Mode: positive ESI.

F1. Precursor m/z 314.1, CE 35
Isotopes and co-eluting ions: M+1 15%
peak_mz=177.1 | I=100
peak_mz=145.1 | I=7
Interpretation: Best ion formula, uncertain: C18H20NO4+. This scan alone may not settle the call. RT 1568 s.

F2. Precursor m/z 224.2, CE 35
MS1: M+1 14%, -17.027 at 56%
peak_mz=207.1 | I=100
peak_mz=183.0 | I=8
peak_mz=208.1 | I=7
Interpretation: Best ion formula, uncertain: C10H26NO4+. Another ion of the same compound would help confirm this. RT 1510 s.

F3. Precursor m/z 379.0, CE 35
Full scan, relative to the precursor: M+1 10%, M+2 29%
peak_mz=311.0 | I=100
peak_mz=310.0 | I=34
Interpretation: Reads as inorganic or metal-containing ion. This scan alone may not settle the call. RT 1572 s.

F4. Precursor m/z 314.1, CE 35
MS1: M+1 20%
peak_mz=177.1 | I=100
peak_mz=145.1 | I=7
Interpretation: Best ion formula, uncertain: C18H20NO4+. This scan alone may not settle the call. RT 1570 s.

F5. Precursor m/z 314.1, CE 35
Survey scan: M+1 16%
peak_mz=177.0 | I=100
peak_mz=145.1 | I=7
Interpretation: Best ion formula, uncertain: C18H20NO4+. This scan alone may not settle the call. RT 1575 s.

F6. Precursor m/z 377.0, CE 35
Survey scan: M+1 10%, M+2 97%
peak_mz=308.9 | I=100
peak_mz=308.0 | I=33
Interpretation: Reads as inorganic or metal-containing ion. This scan alone may not settle the call. RT 1454 s.

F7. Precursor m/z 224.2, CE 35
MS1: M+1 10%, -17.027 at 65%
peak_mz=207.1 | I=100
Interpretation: Best ion formula, uncertain: C10H26NO4+. Another ion of the same compound would help confirm this. RT 1502 s.

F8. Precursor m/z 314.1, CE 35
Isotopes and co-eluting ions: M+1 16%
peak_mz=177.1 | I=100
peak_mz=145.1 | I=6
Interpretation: Best ion formula, uncertain: C18H20NO4+. This scan alone may not settle the call. RT 1571 s.

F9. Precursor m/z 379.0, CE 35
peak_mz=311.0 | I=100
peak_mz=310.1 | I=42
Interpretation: Reads as inorganic or metal-containing ion. This scan alone may not settle the call. RT 1569 s.

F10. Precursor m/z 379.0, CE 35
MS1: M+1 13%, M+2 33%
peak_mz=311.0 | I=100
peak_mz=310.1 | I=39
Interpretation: Reads as inorganic or metal-containing ion. This scan alone may not settle the call. RT 1570 s.

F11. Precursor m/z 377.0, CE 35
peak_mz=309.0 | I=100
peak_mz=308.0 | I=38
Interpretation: Reads as inorganic or metal-containing ion. This scan alone may not settle the call. RT 1456 s.

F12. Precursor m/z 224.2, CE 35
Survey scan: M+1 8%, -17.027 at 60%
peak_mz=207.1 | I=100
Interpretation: Best ion formula, uncertain: C10H26NO4+. Another ion of the same compound would help confirm this. RT 1500 s.

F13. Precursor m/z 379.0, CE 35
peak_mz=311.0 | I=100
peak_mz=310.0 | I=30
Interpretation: Reads as inorganic or metal-containing ion. This scan alone may not settle the call. RT 1582 s.

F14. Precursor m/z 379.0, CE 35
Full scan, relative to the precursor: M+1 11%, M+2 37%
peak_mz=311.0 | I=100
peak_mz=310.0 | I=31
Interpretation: Reads as inorganic or metal-containing ion. This scan alone may not settle the call. RT 1578 s.

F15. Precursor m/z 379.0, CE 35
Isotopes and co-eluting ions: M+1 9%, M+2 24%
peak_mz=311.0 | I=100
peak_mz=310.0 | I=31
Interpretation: Reads as inorganic or metal-containing ion. This scan alone may not settle the call. RT 1580 s.

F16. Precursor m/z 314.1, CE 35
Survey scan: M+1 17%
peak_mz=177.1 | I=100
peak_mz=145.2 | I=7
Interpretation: Best ion formula, uncertain: C18H20NO4+. This scan alone may not settle the call. RT 1573 s.

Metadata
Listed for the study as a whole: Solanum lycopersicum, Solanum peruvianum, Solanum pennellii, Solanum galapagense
Mass spectrometer: LTQ-FT (Thermo Fisher Scientific)
Sample: organism: Solanum pennellii; tissue: fruit; cultivar: LA0716
Dataset: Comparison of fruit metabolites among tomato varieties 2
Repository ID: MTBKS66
